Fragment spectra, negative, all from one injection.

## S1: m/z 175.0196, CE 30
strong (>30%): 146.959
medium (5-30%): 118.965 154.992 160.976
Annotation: Likely inorganic or metal-containing ion. (p = 0.80). tR 12.1 min.

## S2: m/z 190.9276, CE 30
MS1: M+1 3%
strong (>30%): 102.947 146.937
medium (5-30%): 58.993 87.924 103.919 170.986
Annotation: Likely inorganic or metal-containing ion. (p = 0.80). tR 12.1 min.

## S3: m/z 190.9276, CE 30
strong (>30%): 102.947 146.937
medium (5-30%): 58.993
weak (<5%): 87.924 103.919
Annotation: Likely inorganic or metal-containing ion. (p = 0.80). tR 12.9 min.

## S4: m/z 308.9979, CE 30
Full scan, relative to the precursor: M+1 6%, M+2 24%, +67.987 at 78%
strong (>30%): 204.989 224.994 [C6H3F5NaO2-]
medium (5-30%): 228.990 240.988 [C6H3F5NaO3-] 242.984 [C6H2F6NaO2-] 245.001 248.996 268.985 288.992 308.997 [C7H5F7NaO4- (precursor)]
Annotation: Tentative composition C7H5F7NaO4-. Another ion of the same compound would help confirm this. (p = 0.72). tR 12.8 min.

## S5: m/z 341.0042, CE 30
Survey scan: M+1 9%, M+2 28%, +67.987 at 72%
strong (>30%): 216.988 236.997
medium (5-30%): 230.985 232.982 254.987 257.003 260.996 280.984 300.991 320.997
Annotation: Likely metal adduct ion. (p = 0.52). tR 12.4 min.

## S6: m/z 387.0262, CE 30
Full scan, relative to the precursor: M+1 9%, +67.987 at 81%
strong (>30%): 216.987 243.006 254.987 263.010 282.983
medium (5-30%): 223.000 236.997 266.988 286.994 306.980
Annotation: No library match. Candidate ion formulas, none certain: C15H10F3N2O5S-, score 0.14. tR 12.4 min.

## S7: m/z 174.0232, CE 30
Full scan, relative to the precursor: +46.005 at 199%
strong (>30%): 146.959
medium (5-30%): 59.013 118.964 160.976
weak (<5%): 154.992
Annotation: Likely inorganic or metal-containing ion. (p = 0.80). tR 12.3 min.

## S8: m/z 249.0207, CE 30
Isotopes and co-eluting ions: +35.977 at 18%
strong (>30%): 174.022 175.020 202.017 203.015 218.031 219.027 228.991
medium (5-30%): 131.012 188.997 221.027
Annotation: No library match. No confident formula. Neutral losses: C2H4O2 to 188.997, C2H2O3 to 175.020. tR 12.5 min.

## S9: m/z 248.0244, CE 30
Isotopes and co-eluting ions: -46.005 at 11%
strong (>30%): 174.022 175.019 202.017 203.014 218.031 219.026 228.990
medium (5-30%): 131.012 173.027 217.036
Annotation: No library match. No confident formula. Neutral losses: CH2O2 to 202.017, C2H2O3 to 174.022. tR 12.7 min.

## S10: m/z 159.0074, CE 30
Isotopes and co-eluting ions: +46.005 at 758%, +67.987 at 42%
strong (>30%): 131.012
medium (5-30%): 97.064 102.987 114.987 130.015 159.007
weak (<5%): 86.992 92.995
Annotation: Ion C9H3O3-, likely [M-H]- of C9H4O3; structure open. (p = 0.84). tR 12.0 min.

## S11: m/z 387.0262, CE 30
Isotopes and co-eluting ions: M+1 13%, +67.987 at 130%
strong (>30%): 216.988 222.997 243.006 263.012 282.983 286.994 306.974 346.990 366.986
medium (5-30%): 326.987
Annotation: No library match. Candidate ion formulas, none certain: C15H10F3N2O5S-, score 0.10. tR 12.8 min.

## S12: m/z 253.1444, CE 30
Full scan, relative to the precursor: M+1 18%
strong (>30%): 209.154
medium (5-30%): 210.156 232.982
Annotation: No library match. Candidate ion formulas, none certain: C14H21O4-, score 0.43. Neutral losses: CO2 to 209.154. tR 12.7 min.

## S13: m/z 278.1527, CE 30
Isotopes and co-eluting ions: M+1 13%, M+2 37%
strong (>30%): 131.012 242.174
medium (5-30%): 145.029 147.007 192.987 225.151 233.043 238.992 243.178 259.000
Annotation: The ion is C13H25ClNO3-. Another ion of the same compound would help confirm this. tR 12.9 min.

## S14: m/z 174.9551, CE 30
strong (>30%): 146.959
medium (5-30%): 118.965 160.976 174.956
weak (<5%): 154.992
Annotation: Reads as calcium adduct ion (CaC3H3O6-). This scan alone may not settle the call. (p = 0.84). tR 12.3 min.

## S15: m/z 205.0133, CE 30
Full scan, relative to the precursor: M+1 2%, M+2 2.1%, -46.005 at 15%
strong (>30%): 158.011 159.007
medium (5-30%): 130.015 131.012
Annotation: Tentative composition C10H5O5-. Another ion of the same compound would help confirm this. (p = 0.58). tR 12.3 min.

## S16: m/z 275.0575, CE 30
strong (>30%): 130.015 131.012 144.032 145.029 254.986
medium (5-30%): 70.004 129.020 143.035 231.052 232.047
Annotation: Reads as nickel adduct ion (NiC12H15N3O-). (p = 0.51). tR 12.0 min.

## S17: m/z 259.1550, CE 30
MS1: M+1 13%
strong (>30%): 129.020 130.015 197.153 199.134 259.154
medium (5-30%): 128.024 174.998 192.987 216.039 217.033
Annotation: The ion is C13H23O5-. tR 12.1 min.

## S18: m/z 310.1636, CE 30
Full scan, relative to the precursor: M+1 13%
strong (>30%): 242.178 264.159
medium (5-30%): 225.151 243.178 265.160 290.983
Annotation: The ion is C14H25NNaO5-. Another ion of the same compound would help confirm this. tR 12.9 min.

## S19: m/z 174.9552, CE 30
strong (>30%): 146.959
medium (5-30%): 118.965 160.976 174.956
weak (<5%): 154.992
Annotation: Reads as calcium adduct ion (CaC3H3O6-). This scan alone may not settle the call. (p = 0.80). tR 12.7 min.

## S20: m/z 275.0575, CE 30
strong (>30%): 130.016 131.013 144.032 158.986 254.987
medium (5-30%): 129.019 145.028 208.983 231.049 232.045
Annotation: Reads as nickel adduct ion (NiC12H15N3O-). (p = 0.51). tR 12.6 min.

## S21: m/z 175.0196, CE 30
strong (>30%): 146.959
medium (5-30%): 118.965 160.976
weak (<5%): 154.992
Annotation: Likely inorganic or metal-containing ion. (p = 0.80). tR 12.6 min.

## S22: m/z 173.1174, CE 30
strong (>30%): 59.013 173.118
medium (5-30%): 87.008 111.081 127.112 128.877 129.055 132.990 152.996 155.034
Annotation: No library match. No confident formula. tR 12.2 min.

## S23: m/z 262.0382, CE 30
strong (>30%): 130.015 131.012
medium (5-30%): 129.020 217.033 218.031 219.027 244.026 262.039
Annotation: Likely metal adduct ion. (p = 0.60). tR 12.2 min.

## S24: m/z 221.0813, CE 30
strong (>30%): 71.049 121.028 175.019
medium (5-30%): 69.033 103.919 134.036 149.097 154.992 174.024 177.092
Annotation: [M-H]- of C12H14O4; best candidate, uncertain: Monobutyl phthalate, CCCCOC(=O)c1ccccc1C(=O)O. Much of the strong signal is not assigned to this ion. tR 12.2 min.

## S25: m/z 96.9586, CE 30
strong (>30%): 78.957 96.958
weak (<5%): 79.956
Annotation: Likely inorganic or metal-containing ion. (p = 0.65). tR 12.1 min.

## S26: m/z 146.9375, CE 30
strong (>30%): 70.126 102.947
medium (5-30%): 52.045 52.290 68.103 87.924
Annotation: Likely inorganic or metal-containing ion. This scan alone may not settle the call. (p = 0.78). tR 12.3 min.

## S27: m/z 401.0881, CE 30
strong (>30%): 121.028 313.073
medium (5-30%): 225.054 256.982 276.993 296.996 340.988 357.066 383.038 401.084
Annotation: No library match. Candidate ion formulas, none certain: C18H17ClF3N2O3-, score 0.38. Neutral losses: C6H8O6 to 225.054. tR 12.4 min.

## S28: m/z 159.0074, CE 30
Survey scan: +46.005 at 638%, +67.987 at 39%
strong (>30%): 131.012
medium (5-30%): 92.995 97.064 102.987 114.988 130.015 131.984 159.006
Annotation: Ion C9H3O3-, likely [M-H]- of C9H4O3; structure open. (p = 0.84). tR 12.4 min.

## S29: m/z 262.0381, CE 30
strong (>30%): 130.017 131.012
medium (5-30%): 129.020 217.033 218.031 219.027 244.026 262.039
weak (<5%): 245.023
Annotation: Likely metal adduct ion. (p = 0.60). tR 12.7 min.

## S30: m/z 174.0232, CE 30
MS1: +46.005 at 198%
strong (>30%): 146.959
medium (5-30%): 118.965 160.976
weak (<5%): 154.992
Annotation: Likely inorganic or metal-containing ion. (p = 0.80). tR 12.6 min.

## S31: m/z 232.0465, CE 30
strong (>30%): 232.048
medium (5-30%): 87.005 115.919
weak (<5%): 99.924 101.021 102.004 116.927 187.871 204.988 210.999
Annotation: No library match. No confident formula. tR 12.3 min.

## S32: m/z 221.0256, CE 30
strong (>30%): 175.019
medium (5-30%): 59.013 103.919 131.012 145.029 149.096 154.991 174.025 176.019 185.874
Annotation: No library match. No confident formula. Neutral losses: CH2O2 to 175.019. tR 12.5 min.

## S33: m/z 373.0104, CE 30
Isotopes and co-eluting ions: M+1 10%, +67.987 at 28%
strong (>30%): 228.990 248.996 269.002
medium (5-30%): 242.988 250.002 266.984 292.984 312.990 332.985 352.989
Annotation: Likely metal adduct ion. (p = 0.55). tR 12.2 min.

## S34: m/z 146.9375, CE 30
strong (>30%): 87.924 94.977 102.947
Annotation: Likely inorganic or metal-containing ion. This scan alone may not settle the call. (p = 0.78). tR 12.0 min.

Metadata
Sample origin: Homo sapiens
Instrument: Agilent 6545 QTOF
Study design: Metabolomic profiling of triple-negative breast cancer MDA-MB-231 cells with or without knockdown of the histone demethylase KDM2B. Control (empty vector) and shKDM2B cells were compared, with four biological replicates each, in positive and negative ionization modes.
This injection: genotype: control (empty vector); material: breast cancer cells; extract: 80% methanol; strain: MDA-MB-231; chromatography: Reversed phase; Agilent InfityLab Poroshell 120 SB-C18 (100 x 2.1mm, 2.7um)
Dataset: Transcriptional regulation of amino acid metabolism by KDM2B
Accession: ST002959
